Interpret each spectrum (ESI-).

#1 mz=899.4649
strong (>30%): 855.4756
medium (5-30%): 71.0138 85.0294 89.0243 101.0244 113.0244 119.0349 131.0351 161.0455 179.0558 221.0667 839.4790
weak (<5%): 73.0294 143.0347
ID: Likely formula C45H72O18 ([M-H]-, ion C45H71O18-). CE 27.5.
Assigned peaks: 71.0138 C3H3O2- | 73.0294 C3H5O2- | 85.0294 C4H5O2- | 89.0243 C3H5O3- | 101.0244 C4H5O3- | 113.0244 C5H5O3- | 119.0349 C4H7O4- | 131.0351 C5H7O4- | 161.0455 C6H9O5- | 179.0558 C6H11O6- | 221.0667 C8H13O7- | 855.4756 C44H71O16- loss of CO2

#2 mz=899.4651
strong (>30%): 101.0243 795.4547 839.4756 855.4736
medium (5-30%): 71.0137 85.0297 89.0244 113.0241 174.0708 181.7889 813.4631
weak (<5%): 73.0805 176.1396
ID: Likely formula C45H72O18 ([M-H]-, ion C45H71O18-). CE 27.5.
Assigned peaks: 71.0137 C3H3O2- | 85.0297 C4H5O2- | 89.0244 C3H5O3- | 101.0243 C4H5O3- | 113.0241 C5H5O3- | 795.4547 C42H67O14- | 813.4631 C42H69O15- loss of C3H2O3 | 855.4736 C44H71O16- loss of CO2

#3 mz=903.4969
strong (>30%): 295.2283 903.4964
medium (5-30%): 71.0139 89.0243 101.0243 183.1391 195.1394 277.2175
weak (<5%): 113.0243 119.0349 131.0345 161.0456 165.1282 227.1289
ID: By mass alone: 113.0243 C5H5O3-, 101.0243 C4H5O3-, 89.0243 C3H5O3-, 71.0139 C3H3O2-. Commonly read as 89.0243 (lactate), though other structures fit. CE 27.5.

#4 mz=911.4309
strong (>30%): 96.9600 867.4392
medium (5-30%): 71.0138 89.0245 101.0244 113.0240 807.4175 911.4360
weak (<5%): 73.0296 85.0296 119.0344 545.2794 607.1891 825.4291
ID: By mass alone: 101.0244 C4H5O3-, 89.0245 C3H5O3-, 71.0138 C3H3O2-. CE 27.5.

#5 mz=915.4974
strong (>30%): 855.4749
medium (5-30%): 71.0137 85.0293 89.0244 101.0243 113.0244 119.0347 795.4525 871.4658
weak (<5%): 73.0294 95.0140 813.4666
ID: Likely formula C44H72O16 ([M+CH3COO]-, ion C46H75O18-). CE 27.5.
Assigned peaks: 71.0137 C3H3O2- | 85.0293 C4H5O2- | 89.0244 C3H5O3- | 101.0243 C4H5O3- | 113.0244 C5H5O3- | 119.0347 C4H7O4- | 795.4525 C42H67O14- | 813.4666 C42H69O15- | 855.4749 C44H71O16- loss of C2H4O2

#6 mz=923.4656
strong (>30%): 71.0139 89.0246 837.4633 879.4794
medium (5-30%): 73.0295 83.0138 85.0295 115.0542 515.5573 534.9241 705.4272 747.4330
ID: Tentative composition C47H71O18-. CE 27.5.
Assigned peaks: 71.0139 C3H3O2- | 73.0295 C3H5O2- | 83.0138 C4H3O2- | 85.0295 C4H5O2- | 89.0246 C3H5O3- | 747.4330 C41H63O12- | 837.4633 C44H69O15- loss of C3H2O3 | 879.4794 C46H71O16- loss of CO2

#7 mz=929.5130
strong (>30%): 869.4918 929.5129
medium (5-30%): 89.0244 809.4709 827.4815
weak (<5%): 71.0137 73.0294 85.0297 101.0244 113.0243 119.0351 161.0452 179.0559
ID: Tentative composition C47H77O18-. CE 27.5.
Assigned peaks: 71.0137 C3H3O2- | 85.0297 C4H5O2- | 89.0244 C3H5O3- | 101.0244 C4H5O3- | 113.0243 C5H5O3- | 119.0351 C4H7O4- | 809.4709 C43H69O14- | 827.4815 C43H71O15- | 869.4918 C45H73O16- loss of C2H4O2 | 929.5129 precursor

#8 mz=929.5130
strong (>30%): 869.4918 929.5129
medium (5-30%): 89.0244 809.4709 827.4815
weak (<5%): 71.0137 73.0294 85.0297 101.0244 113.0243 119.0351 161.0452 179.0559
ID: Tentative composition C47H77O18-. CE 27.5.
Assigned peaks: 71.0137 C3H3O2- | 85.0297 C4H5O2- | 89.0244 C3H5O3- | 101.0244 C4H5O3- | 113.0243 C5H5O3- | 119.0351 C4H7O4- | 809.4709 C43H69O14- | 827.4815 C43H71O15- | 869.4918 C45H73O16- loss of C2H4O2 | 929.5129 precursor

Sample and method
Species named by the depositors: Astragalus membranaceus
MS platform: Q Exactive
Project: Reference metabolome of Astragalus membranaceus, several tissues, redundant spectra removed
